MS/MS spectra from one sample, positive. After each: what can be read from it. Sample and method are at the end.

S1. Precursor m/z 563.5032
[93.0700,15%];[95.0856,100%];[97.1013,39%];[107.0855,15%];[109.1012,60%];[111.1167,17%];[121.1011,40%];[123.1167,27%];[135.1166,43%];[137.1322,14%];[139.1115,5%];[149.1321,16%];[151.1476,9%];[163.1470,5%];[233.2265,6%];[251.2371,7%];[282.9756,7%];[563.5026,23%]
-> Ion formula probably C36H67O4+. Observed at 2481 s.
Peak assignments: 563.5026 = C36H67O4+ precursor; 251.2371 = C17H31O+; 233.2265 = C17H29+; 151.1476 = C11H19+; 149.1321 = C11H17+; 139.1115 = C9H15O+; 137.1322 = C10H17+; 135.1166 = C10H15+; 123.1167 = C9H15+; 121.1011 = C9H13+; 111.1167 = C8H15+; 109.1012 = C8H13+; 107.0855 = C8H11+; 97.1013 = C7H13+; 95.0856 = C7H11+; 93.0700 = C7H9+

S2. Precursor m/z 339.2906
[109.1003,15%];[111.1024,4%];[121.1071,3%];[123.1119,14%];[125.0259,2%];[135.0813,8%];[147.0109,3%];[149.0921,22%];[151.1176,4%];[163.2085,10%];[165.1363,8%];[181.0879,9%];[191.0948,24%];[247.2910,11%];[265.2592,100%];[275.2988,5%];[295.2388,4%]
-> Composition C21H39O3+; not identified further. This scan alone may not settle the call. Observed at 2530 s.

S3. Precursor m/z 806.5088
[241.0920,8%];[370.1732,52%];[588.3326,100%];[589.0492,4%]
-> Likely formula C48H69N3O6 ([M+Na]+, ion C48H69N3NaO6+). Likely class: Benzene and substituted derivatives. This scan alone may not settle the call. Observed at 2438 s.
Ranked candidates for C48H69N3O6 [M+Na]+: Irganox 3114, CC(C)(C)c1cc(Cn2c(=O)n(Cc3cc(C(C)(C)C)c(O)c(C(C)(C)C)c3)c(=O)n(Cc3cc(C(C)(C)C)c(O)c(C(C)(C)C)c3)c2=O)cc(C(C)(C)C)c1O 0.30; something else 0.70
Peak assignments: 370.1732 = C18H25N3NaO4+

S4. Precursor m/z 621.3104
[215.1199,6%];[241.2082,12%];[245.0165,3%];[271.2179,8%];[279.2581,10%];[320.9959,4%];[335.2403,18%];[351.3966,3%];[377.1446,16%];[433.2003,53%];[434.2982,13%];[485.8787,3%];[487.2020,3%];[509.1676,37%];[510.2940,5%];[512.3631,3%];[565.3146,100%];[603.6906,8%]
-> Composition C33H51O7P2+; not identified further. This scan alone may not settle the call. Observed at 2471 s.

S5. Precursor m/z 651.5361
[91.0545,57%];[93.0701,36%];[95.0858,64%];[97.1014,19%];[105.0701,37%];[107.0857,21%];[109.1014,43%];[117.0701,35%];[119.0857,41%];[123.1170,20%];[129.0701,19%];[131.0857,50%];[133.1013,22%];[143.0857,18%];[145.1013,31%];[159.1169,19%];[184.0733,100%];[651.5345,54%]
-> Candidate ion formulas, none certain: C43H71O4+, score 0.80. The first would be C43H70O4 as [M+H]+. Under C43H71O4+: assigned ions: 159.1169 C12H15+, 145.1013 C11H13+, 143.0857 C11H11+, 133.1013 C10H13+, 131.0857 C10H11+, 129.0701 C10H9+, 123.1170 C9H15+, 119.0857 C9H11+, 117.0701 C9H9+, 109.1014 C8H13+, 107.0857 C8H11+, 105.0701 C8H9+, 97.1014 C7H13+, 95.0858 C7H11+, 93.0701 C7H9+, 91.0545 C7H7+. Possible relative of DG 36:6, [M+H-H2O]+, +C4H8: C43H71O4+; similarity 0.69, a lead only. Observed at 2717 s.

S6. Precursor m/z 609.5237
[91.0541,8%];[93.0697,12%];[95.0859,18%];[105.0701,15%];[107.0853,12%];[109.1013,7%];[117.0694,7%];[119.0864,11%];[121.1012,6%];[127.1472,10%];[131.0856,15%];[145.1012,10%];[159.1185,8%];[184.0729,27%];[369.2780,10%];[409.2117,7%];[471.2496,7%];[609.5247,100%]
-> By mass alone: 145.1012 C11H13+, 131.0856 C10H11+, 121.1012 C9H13+, 119.0864 C9H11+, 117.0694 C9H9+, 109.1013 C8H13+, 107.0853 C8H11+, 105.0701 C8H9+, 95.0859 C7H11+, 93.0697 C7H9+, 91.0541 C7H7+. Observed at 2504 s.

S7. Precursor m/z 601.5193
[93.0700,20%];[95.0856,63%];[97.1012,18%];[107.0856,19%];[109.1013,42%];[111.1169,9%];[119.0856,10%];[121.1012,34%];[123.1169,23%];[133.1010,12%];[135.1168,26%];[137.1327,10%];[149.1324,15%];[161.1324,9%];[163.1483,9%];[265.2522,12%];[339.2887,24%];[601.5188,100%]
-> Likely formula C39H70O5 ([M+H-H2O]+, ion C39H69O4+). Observed at 2614 s.
Peak assignments: 601.5188 = C39H69O4+ precursor; 339.2887 = C21H39O3+; 265.2522 = C18H33O+; 163.1483 = C12H19+; 161.1324 = C12H17+; 149.1324 = C11H17+; 137.1327 = C10H17+; 135.1168 = C10H15+; 133.1010 = C10H13+; 123.1169 = C9H15+; 121.1012 = C9H13+; 119.0856 = C9H11+; 111.1169 = C8H15+; 109.1013 = C8H13+; 107.0856 = C8H11+; 97.1012 = C7H13+; 95.0856 = C7H11+; 93.0700 = C7H9+

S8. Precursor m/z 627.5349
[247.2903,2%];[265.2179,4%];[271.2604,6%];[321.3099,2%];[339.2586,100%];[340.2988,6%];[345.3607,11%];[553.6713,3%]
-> Composition C41H71O4+; not identified further. This scan alone may not settle the call. Some main peaks are unassigned, so the spectrum may be mixed. Observed at 2635 s.

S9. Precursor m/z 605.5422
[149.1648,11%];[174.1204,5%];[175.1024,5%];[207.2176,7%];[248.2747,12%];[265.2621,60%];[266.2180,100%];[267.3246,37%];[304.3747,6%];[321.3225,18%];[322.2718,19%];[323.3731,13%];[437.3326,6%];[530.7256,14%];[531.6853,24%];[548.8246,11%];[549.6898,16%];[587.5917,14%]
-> Ion formula probably C39H71O4+. The selected precursor is its M+2 isotope peak. Observed at 2732 s.

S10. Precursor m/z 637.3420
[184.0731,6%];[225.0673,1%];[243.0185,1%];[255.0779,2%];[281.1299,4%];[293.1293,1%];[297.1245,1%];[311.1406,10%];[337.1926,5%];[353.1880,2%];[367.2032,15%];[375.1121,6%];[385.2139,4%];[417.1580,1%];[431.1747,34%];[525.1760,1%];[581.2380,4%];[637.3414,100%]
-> Candidate ion formulas, none certain: C34H55O7P2+, score 0.39. Observed at 2653 s.

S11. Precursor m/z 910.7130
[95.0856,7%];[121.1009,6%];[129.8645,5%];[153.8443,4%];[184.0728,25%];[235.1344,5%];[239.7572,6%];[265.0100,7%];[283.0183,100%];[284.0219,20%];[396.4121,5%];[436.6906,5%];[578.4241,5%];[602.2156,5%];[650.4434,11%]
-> By mass alone: 121.1009 C9H13+, 95.0856 C7H11+. Observed at 2611 s.

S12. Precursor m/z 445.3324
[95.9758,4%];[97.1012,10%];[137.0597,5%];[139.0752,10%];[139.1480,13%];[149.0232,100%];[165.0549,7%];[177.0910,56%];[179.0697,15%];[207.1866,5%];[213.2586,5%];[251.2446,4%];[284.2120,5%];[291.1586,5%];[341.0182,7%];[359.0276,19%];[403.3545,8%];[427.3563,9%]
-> Ion formula probably C28H45O4+. This scan alone may not settle the call. Observed at 2435 s.
Peak assignments: 291.1586 = C17H23O4+ (loss of C11H22); 213.2586 = C15H33+; 179.0697 = C10H11O3+; 177.0910 = C11H13O2+; 165.0549 = C9H9O3+; 149.0232 = C8H5O3+; 139.1480 = C10H19+; 139.0752 = C8H11O2+; 137.0597 = C8H9O2+; 97.1012 = C7H13+

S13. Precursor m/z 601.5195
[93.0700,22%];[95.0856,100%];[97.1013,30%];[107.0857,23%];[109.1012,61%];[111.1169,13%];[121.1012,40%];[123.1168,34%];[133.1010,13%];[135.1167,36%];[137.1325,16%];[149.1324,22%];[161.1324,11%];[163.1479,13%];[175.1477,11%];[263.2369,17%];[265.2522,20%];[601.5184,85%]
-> Likely formula C39H70O5 ([M+H-H2O]+, ion C39H69O4+). Observed at 2417 s.
Peak assignments: 601.5184 = C39H69O4+ precursor; 265.2522 = C18H33O+; 263.2369 = C18H31O+; 175.1477 = C13H19+; 163.1479 = C12H19+; 161.1324 = C12H17+; 149.1324 = C11H17+; 137.1325 = C10H17+; 135.1167 = C10H15+; 133.1010 = C10H13+; 123.1168 = C9H15+; 121.1012 = C9H13+; 111.1169 = C8H15+; 109.1012 = C8H13+; 107.0857 = C8H11+; 97.1013 = C7H13+; 95.0856 = C7H11+; 93.0700 = C7H9+

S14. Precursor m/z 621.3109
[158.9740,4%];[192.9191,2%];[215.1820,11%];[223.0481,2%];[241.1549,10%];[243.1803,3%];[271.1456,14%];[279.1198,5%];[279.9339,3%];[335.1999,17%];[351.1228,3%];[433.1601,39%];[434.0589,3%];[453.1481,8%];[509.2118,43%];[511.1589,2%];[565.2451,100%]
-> Composition C33H51O7P2+; not identified further. This scan alone may not settle the call. Observed at 2619 s.

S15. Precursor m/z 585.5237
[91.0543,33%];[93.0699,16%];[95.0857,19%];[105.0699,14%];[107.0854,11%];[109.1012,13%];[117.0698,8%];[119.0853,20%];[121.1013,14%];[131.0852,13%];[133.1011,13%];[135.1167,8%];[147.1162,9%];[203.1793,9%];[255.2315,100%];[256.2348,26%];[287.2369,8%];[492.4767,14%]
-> Likely formula C39H68O3 ([M+H]+, ion C39H69O3+). Observed at 2585 s.
Ranked candidates for C39H68O3 [M+H]+: nonadecanoyl (5Z,8Z,11Z,14Z)-icosa-5,8,11,14-tetraenoate, CCCCCC=CCC=CCC=CCC=CCCCC(=O)OC(=O)CCCCCCCCCCCCCCCCCC 0.23; CCCCCC=CCC=CCC=CCC=CCCCC(=O)OCC(=O)CCCCCCCCCCCCCCCCC (in silico) 0.03; something else 0.74
Peak assignments: 287.2369 = C20H31O+; 255.2315 = C16H31O2+; 203.1793 = C15H23+; 147.1162 = C11H15+; 135.1167 = C10H15+; 133.1011 = C10H13+; 131.0852 = C10H11+; 121.1013 = C9H13+; 119.0853 = C9H11+; 117.0698 = C9H9+; 109.1012 = C8H13+; 107.0854 = C8H11+; 105.0699 = C8H9+; 95.0857 = C7H11+; 93.0699 = C7H9+; 91.0543 = C7H7+

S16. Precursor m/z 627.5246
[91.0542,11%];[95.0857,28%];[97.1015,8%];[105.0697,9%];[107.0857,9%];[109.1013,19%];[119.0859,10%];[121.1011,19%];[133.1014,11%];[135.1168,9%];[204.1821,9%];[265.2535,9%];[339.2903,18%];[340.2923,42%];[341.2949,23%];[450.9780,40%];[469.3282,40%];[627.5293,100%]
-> By mass alone: 135.1168 C10H15+, 133.1014 C10H13+, 121.1011 C9H13+, 119.0859 C9H11+, 109.1013 C8H13+, 107.0857 C8H11+, 105.0697 C8H9+, 97.1015 C7H13+, 95.0857 C7H11+, 91.0542 C7H7+. Observed at 2509 s.

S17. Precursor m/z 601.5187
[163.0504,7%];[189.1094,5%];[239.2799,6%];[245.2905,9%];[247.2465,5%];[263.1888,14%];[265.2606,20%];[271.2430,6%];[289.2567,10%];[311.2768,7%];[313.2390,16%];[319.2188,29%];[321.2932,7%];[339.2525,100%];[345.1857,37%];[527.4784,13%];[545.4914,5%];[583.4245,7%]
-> Ion formula probably C39H69O4+. Observed at 2546 s.
Peak assignments: 545.4914 = C36H65O3+ (loss of C3H4O); 339.2525 = C20H35O4+; 313.2390 = C18H33O4+; 271.2430 = C20H31+

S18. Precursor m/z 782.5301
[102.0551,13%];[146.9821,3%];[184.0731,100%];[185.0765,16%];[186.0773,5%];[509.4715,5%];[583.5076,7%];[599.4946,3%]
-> Ion formula probably C43H77NO9P+. Observed at 2749 s.
Peak assignments: 583.5076 = C39H67O3+ (loss of C4H10NO6P); 509.4715 = C36H61O+; 184.0731 = C5H15NO4P+; 102.0551 = C4H8NO2+

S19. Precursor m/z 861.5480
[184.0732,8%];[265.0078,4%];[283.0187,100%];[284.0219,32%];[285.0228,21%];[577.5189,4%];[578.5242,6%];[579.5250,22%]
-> Tentatively the lipid PI 34:0 (C43H83O13P, [M+Na]+). Observed at 2669 s.
Peak assignments: 283.0187 = C6H13NaO9P+

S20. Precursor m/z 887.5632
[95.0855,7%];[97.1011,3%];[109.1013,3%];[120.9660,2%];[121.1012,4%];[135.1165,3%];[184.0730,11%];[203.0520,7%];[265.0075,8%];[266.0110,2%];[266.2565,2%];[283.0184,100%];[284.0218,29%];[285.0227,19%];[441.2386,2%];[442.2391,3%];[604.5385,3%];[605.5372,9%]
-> Ion formula probably C47H84O13P+. This scan alone may not settle the call. Some main peaks are unassigned, so the spectrum may be mixed. Observed at 2733 s.

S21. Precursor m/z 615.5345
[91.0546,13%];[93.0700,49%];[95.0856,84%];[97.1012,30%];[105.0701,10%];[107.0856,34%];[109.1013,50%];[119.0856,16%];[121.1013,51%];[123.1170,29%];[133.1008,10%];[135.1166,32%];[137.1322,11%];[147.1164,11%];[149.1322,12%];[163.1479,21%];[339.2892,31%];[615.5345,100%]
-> Likely formula C40H72O5 ([M+H-H2O]+, ion C40H71O4+). Observed at 2745 s.
Peak assignments: 615.5345 = C40H71O4+ precursor; 339.2892 = C21H39O3+; 163.1479 = C12H19+; 149.1322 = C11H17+; 147.1164 = C11H15+; 137.1322 = C10H17+; 135.1166 = C10H15+; 133.1008 = C10H13+; 123.1170 = C9H15+; 121.1013 = C9H13+; 119.0856 = C9H11+; 109.1013 = C8H13+; 107.0856 = C8H11+; 105.0701 = C8H9+; 97.1012 = C7H13+; 95.0856 = C7H11+; 93.0700 = C7H9+; 91.0546 = C7H7+

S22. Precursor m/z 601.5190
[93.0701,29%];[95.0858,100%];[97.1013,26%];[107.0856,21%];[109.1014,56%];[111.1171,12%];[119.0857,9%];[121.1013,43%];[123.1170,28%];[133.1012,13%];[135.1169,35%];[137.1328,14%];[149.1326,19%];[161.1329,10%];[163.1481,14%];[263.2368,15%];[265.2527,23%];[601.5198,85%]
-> Likely formula C39H70O5 ([M+H-H2O]+, ion C39H69O4+). Observed at 2478 s.
Peak assignments: 601.5198 = C39H69O4+ precursor; 265.2527 = C18H33O+; 263.2368 = C18H31O+; 163.1481 = C12H19+; 161.1329 = C12H17+; 149.1326 = C11H17+; 137.1328 = C10H17+; 135.1169 = C10H15+; 133.1012 = C10H13+; 123.1170 = C9H15+; 121.1013 = C9H13+; 119.0857 = C9H11+; 111.1171 = C8H15+; 109.1014 = C8H13+; 107.0856 = C8H11+; 97.1013 = C7H13+; 95.0858 = C7H11+; 93.0701 = C7H9+

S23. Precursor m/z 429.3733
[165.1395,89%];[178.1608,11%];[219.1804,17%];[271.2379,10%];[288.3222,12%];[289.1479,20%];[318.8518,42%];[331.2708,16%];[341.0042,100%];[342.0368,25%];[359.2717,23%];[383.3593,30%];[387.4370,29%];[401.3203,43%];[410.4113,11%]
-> Composition C29H49O2+; not identified further. This scan alone may not settle the call. Some main peaks are unassigned, so the spectrum may be mixed. Observed at 2556 s.

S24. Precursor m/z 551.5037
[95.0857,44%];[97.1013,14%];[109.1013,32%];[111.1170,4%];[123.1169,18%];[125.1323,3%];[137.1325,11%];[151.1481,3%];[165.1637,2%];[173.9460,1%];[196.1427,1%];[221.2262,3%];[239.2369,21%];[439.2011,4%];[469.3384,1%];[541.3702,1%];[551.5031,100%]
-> Composition C35H67O4+; not identified further. Observed at 2633 s.
Peak assignments: 551.5031 = C35H67O4+ precursor; 239.2369 = C16H31O+; 221.2262 = C16H29+; 165.1637 = C12H21+; 151.1481 = C11H19+; 137.1325 = C10H17+; 125.1323 = C9H17+; 123.1169 = C9H15+; 111.1170 = C8H15+; 109.1013 = C8H13+; 97.1013 = C7H13+; 95.0857 = C7H11+

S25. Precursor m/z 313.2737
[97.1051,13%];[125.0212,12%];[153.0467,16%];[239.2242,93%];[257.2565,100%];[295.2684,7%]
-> Likely formula C19H36O3 ([M+H]+, ion C19H37O3+). Some main peaks are unassigned, so the spectrum may be mixed. Observed at 2521 s.

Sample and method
Source: Homo sapiens
MS platform: LTQ Orbitrap Velos
Sample: strain: Calu-3; time: 12 h; material: cultured lung cells, lipid extract; treatment: mock infection; method: lipidomics LC-MS/MS, positive mode, C18 column, LTQ Orbitrap Velos; extract: MPLEx chloroform/methanol, organic phase (lipids)
Data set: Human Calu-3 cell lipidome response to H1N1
Tags: omics, lipidomics, H7N9
